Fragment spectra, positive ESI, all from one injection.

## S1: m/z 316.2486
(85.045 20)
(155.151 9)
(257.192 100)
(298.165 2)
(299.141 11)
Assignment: Tentative composition C17H34NO4+. A better scan would help confirm this. Eluted at 206 s.

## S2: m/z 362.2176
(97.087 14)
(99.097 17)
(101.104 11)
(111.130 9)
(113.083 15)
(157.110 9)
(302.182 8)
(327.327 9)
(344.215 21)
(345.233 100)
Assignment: Ion formula C17H32NO7+; adduct and structure open. A better scan would help confirm this. Some main peaks are unassigned, so the spectrum may be mixed. Eluted at 207 s.

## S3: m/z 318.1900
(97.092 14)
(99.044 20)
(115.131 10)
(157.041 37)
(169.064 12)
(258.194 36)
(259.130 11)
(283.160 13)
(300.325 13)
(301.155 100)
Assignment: Ion formula C15H28NO6+; adduct and structure open. A better scan would help confirm this. Eluted at 208 s.

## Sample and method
MS platform: LTQ Velos ETD
Sample: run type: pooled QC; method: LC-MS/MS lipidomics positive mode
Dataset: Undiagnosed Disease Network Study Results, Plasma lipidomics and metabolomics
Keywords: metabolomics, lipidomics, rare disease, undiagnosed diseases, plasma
